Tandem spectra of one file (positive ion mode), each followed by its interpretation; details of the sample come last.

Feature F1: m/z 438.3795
89.0607 (74), 102.1284 (91), 113.0604 (40, C6H9O2+), 133.0866 (49), 186.0515 (16), 239.1492 (100), 301.7922 (54)
-> Tentative composition C23H52NO6+. Likely class: Organooxygen compounds. Eluted at 298 s. Collision energy 40.

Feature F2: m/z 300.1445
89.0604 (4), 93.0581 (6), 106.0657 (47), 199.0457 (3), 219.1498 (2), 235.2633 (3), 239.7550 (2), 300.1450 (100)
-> Candidate ion formulas, none certain: C14H22NO6+ (score 0.65, explains 64%). If C14H22NO6+: fragments: 106.0657 C7H8N+, 89.0604 C4H9O2+. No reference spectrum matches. Eluted at 295 s. Collision energy 40.

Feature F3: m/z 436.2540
69.0343 (13, C4H5O+), 113.0603 (100, C6H9O2+)
-> Tentatively C=C(C)C(=O)OCCOCCOCCOCCOCCOCCOC(=O)C(=C)C (C20H34O9, [M+NH4]+). Eluted at 295 s. Collision energy 40.
Structure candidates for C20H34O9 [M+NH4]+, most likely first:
C=C(C)C(=O)OCCOCCOCCOCCOCCOCCOC(=O)C(=C)C: 68%
none of these: 32%

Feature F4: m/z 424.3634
83.0719 (6), 88.1129 (100), 89.0605 (16), 133.0866 (8), 168.9075 (6), 239.1508 (15, C10H23O6+ (C12H27N lost)), 301.7766 (19), 301.8170 (10), 308.7168 (6)
-> Tentative composition C22H50NO6+. Eluted at 296 s. Collision energy 40.

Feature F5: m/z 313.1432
57.0707 (6, C4H9+), 79.1006 (3), 91.0550 (100, C7H7+), 126.8966 (3), 149.0239 (30, C8H5O3+ (C11H16O lost)), 198.8380 (4), 301.8018 (5)
-> [M+H]+ of C19H20O4; probably Benzyl butyl phthalate, CCCCOC(=O)c1ccccc1C(=O)OCc1ccccc1 or a near isomer. Likely class: Benzene and substituted derivatives. Eluted at 299 s. Collision energy 40.
Structure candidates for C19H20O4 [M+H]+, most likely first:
Benzyl butyl phthalate, CCCCOC(=O)c1ccccc1C(=O)OCc1ccccc1: 80%
none of these: 20%

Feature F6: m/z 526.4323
89.0603 (100), 133.0867 (33), 177.1135 (20), 301.7820 (68), 327.2040 (60, C14H31O8+ (C13H29N lost))
-> C27H60NO8+; most likely C27H56O8 as [M+NH4]+. No structure assigned. This scan alone may not settle the call. Eluted at 297 s. Collision energy 40.
Structure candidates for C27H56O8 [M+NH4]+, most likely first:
CCCCCCCCCCCCCOCCOCCOCCOCCOCCOCCOCCO: 21%
CCCCCCCCCCCC(C)OCCOCCOCCOCCOCCOCCOCCO (in silico): 5%
none of these: 74%

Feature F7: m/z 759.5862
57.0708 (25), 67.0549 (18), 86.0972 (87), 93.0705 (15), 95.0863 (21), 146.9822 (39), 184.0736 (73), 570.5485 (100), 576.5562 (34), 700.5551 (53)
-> By mass alone: 95.0863 C7H11+, 93.0705 C7H9+, 86.0972 C5H12N+, 67.0549 C5H7+. No confident formula. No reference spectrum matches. Eluted at 296 s. Collision energy 40.

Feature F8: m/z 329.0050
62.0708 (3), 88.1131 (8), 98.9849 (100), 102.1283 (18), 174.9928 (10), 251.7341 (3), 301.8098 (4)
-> Tentative composition C9H19Cl3O4P+. The selected precursor is its M+2 isotope peak. Eluted at 298 s. Collision energy 40.

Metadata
MS platform: Thermo Q Exactive HF hybrid Orbitrap
Sample: run type: blank
Title: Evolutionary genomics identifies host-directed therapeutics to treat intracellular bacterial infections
